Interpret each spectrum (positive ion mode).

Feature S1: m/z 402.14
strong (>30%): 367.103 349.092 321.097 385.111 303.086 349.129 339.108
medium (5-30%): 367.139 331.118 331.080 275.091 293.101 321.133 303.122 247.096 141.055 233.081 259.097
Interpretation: Low-mass fragments fit 141.055 C7H9O3+. No confident formula. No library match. RT 2.2 min.

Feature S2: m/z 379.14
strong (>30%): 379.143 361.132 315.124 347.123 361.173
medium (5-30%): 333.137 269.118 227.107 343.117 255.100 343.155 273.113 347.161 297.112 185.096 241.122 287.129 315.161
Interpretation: No confident formula. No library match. RT 4.2 min.

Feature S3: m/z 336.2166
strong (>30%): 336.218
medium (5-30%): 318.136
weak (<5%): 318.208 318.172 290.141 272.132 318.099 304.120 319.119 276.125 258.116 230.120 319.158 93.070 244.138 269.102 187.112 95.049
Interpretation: Low-mass fragments fit 95.049 C6H7O+, 93.070 C7H9+. No confident formula. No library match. RT 4.7 min.

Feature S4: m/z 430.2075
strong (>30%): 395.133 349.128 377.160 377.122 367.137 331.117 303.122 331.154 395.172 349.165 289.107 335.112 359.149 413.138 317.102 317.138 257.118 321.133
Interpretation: Likely metal adduct ion. RT 4.8 min.

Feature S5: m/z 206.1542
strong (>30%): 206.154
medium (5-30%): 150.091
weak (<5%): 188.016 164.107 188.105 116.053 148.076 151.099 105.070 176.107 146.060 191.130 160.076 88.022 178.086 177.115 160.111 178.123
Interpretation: Low-mass fragments fit 150.091 C9H12NO+, 105.070 C8H9+. No confident formula. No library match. RT 5.1 min.

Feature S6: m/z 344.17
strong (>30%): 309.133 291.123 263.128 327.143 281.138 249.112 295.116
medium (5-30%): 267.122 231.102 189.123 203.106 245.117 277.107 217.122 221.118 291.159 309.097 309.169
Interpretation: No confident formula. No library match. RT 5.2 min.

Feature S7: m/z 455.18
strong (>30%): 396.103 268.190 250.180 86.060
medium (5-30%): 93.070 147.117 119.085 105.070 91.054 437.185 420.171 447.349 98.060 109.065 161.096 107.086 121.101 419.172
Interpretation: Low-mass fragments fit 147.117 C11H15+, 121.101 C9H13+, 119.085 C9H11+, 109.065 C7H9O+, 107.086 C8H11+, 105.070 C8H9+, 98.060 C5H8NO+, 93.070 C7H9+, 91.054 C7H7+, 86.060 C4H8NO+. No confident formula. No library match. RT 5.3 min.

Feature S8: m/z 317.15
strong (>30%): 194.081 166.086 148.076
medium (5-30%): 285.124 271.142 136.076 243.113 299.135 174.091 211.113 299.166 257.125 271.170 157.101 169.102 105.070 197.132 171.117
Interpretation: Low-mass fragments fit 171.117 C13H15+, 169.102 C13H13+, 157.101 C12H13+, 136.076 C8H10NO+, 105.070 C8H9+. Possible markers: 136.076 (tyrosine immonium). No confident formula. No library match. RT 5.9 min.

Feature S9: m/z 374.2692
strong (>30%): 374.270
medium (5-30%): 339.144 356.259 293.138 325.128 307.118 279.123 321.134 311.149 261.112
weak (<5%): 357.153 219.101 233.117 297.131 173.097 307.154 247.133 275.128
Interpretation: No confident formula. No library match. RT 6.0 min.

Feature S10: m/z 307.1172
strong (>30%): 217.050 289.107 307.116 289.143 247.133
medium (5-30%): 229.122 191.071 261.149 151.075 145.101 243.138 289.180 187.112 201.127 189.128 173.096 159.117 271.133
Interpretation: Low-mass fragments fit 159.117 C12H15+, 145.101 C11H13+. No confident formula. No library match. RT 6.7 min.

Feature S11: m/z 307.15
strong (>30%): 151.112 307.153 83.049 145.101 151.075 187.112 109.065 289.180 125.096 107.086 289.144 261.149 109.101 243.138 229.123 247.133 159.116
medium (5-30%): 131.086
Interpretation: Low-mass fragments fit 151.112 C10H15O+, 145.101 C11H13+, 131.086 C10H11+, 125.096 C8H13O+, 109.101 C8H13+, 109.065 C7H9O+, 107.086 C8H11+, 83.049 C5H7O+. No confident formula. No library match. RT 6.7 min.

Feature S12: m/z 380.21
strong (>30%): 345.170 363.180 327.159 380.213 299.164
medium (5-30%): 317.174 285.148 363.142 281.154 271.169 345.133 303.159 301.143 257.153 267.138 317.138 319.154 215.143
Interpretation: No confident formula. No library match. RT 6.8 min.

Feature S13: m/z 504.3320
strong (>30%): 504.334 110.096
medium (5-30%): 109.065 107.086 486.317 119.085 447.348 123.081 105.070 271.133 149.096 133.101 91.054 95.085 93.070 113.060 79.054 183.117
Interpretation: Low-mass fragments fit 149.096 C10H13O+, 133.101 C10H13+, 123.081 C8H11O+, 119.085 C9H11+, 113.060 C6H9O2+, 110.096 C7H12N+, 109.065 C7H9O+, 107.086 C8H11+, 105.070 C8H9+, 95.085 C7H11+, 93.070 C7H9+, 91.054 C7H7+, 79.054 C6H7+. No confident formula. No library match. RT 7.2 min.

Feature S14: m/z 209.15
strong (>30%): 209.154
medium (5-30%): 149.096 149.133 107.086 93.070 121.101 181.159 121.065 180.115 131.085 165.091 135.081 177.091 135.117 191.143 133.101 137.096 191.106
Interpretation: No confident formula. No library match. RT 7.6 min.

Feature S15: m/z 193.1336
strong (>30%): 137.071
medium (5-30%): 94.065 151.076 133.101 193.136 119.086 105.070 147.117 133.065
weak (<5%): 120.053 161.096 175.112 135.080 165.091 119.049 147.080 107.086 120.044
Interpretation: Low-mass fragments fit 147.117 C11H15+, 137.071 C7H9N2O+, 133.101 C10H13+, 119.086 C9H11+, 105.070 C8H9+, 94.065 C6H8N+. No confident formula. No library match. RT 7.6 min.

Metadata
Source given for the study: environmental samples
Mass spectrometer: Q Exactive
Material: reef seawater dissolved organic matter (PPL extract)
Setting: coral reef, Moorea
Extract: solid-phase extraction (PPL)
Data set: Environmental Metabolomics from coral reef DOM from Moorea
